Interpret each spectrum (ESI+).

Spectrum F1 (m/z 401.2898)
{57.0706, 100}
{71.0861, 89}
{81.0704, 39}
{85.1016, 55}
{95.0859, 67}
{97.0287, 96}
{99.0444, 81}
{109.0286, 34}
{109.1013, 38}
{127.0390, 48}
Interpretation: By mass alone: 127.0390 C6H7O3+, 109.1013 C8H13+, 109.0286 C6H5O2+, 99.0444 C5H7O2+, 97.0287 C5H5O2+, 95.0859 C7H11+, 85.1016 C6H13+, 81.0704 C6H9+, 71.0861 C5H11+. It comes off at 408 s.

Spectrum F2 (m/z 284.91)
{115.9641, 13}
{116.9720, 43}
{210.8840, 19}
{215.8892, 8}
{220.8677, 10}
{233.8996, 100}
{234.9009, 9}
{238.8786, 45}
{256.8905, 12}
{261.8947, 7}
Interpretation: Likely inorganic or metal-containing ion. It comes off at 411 s.

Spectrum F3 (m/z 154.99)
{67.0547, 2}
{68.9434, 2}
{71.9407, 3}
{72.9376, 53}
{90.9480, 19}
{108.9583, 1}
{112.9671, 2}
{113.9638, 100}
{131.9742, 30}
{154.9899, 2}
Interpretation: Likely inorganic or metal-containing ion. It comes off at 410 s.

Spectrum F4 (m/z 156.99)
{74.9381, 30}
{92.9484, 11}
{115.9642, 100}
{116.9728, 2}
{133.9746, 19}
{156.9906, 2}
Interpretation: Likely inorganic or metal-containing ion. It comes off at 414 s.

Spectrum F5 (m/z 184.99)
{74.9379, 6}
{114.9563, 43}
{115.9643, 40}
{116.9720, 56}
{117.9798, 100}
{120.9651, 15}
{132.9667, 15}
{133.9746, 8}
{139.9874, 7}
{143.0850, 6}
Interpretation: Likely inorganic or metal-containing ion. It comes off at 409 s.

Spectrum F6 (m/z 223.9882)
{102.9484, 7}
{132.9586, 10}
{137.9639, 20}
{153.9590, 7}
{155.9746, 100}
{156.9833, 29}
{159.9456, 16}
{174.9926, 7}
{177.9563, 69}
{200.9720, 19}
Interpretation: Likely inorganic or metal-containing ion. It comes off at 410 s.

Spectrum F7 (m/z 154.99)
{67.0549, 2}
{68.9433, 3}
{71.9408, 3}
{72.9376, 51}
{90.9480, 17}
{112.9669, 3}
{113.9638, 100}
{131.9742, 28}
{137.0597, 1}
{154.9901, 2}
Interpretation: Likely inorganic or metal-containing ion. It comes off at 407 s.

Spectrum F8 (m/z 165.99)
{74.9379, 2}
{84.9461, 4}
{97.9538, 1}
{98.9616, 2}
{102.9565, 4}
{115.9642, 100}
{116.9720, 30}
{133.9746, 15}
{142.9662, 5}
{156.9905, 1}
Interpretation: Likely inorganic or metal-containing ion. It comes off at 412 s.

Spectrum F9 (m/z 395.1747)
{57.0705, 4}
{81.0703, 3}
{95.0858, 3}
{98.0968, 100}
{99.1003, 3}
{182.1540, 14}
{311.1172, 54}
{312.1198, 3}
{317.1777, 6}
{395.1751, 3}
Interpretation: By mass alone: 98.0968 C6H12N+. It comes off at 416 s.

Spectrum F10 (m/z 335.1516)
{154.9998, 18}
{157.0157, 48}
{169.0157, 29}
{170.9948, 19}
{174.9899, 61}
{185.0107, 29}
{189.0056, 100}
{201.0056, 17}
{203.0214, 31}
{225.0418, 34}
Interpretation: Reads as nickel adduct ion (NiC16H27N3O+). It comes off at 414 s.

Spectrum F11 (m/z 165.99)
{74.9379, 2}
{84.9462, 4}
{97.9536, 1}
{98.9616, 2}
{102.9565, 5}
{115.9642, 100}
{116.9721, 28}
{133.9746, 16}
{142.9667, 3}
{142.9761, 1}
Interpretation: Likely inorganic or metal-containing ion. It comes off at 415 s.

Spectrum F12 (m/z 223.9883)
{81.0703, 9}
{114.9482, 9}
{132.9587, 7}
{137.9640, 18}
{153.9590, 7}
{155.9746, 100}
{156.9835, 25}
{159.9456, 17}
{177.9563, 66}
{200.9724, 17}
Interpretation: Likely inorganic or metal-containing ion. It comes off at 417 s.

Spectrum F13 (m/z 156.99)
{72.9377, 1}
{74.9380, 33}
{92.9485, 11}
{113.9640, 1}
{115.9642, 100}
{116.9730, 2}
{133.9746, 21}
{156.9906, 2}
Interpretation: Likely inorganic or metal-containing ion. It comes off at 410 s.

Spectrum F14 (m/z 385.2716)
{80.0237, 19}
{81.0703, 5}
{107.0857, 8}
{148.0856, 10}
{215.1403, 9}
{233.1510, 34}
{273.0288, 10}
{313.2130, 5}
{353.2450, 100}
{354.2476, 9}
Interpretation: By mass alone: 107.0857 C8H11+. It comes off at 411 s.

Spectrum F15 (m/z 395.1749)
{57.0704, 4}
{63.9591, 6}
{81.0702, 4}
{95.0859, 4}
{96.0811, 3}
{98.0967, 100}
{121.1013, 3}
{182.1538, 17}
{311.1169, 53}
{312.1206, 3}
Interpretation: By mass alone: 98.0967 C6H12N+. It comes off at 411 s.

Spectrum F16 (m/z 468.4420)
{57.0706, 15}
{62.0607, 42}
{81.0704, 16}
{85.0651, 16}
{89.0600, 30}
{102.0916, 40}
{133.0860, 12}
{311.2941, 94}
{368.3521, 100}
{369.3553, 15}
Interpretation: By mass alone: 102.0916 C5H12NO+, 89.0600 C4H9O2+, 85.0651 C5H9O+, 81.0704 C6H9+. Commonly read as 89.0600 (polyethylene glycol unit), though other structures fit. It comes off at 405 s.

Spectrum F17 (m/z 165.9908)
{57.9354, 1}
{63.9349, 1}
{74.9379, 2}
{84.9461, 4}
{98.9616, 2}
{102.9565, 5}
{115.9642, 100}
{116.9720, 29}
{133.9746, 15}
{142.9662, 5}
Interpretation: Likely inorganic or metal-containing ion. It comes off at 405 s.

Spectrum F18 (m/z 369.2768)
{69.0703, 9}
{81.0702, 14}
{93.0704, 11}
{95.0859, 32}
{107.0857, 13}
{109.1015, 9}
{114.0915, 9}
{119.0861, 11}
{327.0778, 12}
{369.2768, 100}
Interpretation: By mass alone: 119.0861 C9H11+, 114.0915 C6H12NO+, 109.1015 C8H13+, 107.0857 C8H11+, 95.0859 C7H11+, 93.0704 C7H9+, 81.0702 C6H9+, 69.0703 C5H9+. It comes off at 410 s.

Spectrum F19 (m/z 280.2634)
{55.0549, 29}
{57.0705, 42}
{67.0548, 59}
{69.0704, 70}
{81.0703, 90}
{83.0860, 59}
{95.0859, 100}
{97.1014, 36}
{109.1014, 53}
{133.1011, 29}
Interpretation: By mass alone: 109.1014 C8H13+, 97.1014 C7H13+, 95.0859 C7H11+, 83.0860 C6H11+, 81.0703 C6H9+, 69.0704 C5H9+, 67.0548 C5H7+. It comes off at 408 s.

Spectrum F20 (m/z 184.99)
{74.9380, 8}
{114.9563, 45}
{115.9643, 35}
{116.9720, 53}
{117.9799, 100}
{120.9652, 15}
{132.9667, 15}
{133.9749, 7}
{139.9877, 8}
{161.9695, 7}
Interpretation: Likely inorganic or metal-containing ion. It comes off at 412 s.

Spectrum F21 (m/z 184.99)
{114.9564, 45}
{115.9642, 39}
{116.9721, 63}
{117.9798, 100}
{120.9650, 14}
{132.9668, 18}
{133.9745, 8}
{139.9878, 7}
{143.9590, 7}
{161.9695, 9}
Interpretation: Likely inorganic or metal-containing ion. It comes off at 405 s.

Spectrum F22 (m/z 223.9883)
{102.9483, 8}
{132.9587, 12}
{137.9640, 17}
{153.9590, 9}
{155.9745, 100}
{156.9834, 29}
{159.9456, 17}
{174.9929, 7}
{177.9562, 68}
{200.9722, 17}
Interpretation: Likely inorganic or metal-containing ion. It comes off at 413 s.

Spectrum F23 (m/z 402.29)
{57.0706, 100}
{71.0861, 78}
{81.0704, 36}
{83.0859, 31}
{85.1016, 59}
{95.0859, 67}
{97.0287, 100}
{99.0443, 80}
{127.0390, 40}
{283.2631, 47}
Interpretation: By mass alone: 127.0390 C6H7O3+, 99.0443 C5H7O2+, 97.0287 C5H5O2+, 95.0859 C7H11+, 85.1016 C6H13+, 83.0859 C6H11+, 81.0704 C6H9+, 71.0861 C5H11+. It comes off at 408 s.

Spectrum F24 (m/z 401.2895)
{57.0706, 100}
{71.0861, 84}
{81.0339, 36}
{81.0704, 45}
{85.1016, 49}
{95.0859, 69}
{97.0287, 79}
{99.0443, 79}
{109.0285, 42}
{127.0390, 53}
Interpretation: By mass alone: 127.0390 C6H7O3+, 109.0285 C6H5O2+, 99.0443 C5H7O2+, 97.0287 C5H5O2+, 95.0859 C7H11+, 85.1016 C6H13+, 81.0704 C6H9+, 81.0339 C5H5O+, 71.0861 C5H11+. It comes off at 411 s.

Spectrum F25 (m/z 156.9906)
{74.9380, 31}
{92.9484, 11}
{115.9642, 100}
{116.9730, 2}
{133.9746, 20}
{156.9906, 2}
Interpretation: Likely inorganic or metal-containing ion. It comes off at 407 s.

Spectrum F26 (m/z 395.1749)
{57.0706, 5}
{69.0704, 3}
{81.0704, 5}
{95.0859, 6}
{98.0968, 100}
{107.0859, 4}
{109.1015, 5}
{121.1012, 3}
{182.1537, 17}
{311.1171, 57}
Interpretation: By mass alone: 109.1015 C8H13+, 98.0968 C6H12N+, 95.0859 C7H11+. It comes off at 408 s.

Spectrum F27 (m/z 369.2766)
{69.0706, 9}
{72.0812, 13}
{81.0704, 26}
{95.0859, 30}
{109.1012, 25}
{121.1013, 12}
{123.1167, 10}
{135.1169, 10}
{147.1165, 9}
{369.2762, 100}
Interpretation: By mass alone: 147.1165 C11H15+, 123.1167 C9H15+, 109.1012 C8H13+, 95.0859 C7H11+, 81.0704 C6H9+, 72.0812 C4H10N+. It comes off at 413 s.

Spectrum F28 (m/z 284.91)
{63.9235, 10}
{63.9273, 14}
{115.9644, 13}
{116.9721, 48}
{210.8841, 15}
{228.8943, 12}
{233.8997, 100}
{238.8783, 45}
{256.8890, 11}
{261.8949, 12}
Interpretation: Likely inorganic or metal-containing ion. It comes off at 407 s.

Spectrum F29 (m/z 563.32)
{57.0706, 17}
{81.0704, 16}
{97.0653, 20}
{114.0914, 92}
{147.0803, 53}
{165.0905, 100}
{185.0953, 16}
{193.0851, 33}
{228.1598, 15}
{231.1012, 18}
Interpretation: By mass alone: 114.0914 C6H12NO+, 97.0653 C6H9O+, 81.0704 C6H9+. It comes off at 406 s.

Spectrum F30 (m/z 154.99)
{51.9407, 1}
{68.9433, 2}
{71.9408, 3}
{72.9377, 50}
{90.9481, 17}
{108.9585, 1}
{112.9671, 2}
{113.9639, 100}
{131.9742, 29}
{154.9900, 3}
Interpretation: Likely inorganic or metal-containing ion. It comes off at 413 s.

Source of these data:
Organism or sample type: Euphorbiaceae
Acquired on: Q-Exactive Plus
Preparation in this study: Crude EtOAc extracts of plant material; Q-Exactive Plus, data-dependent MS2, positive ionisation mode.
Sample metadata: method: Q-Exactive Plus, ddMS2, positive mode; extract: ethyl acetate; material: plant crude extract; setting: New Caledonia
Data set: New Caledonian Euphorbiaceae part1
Accession: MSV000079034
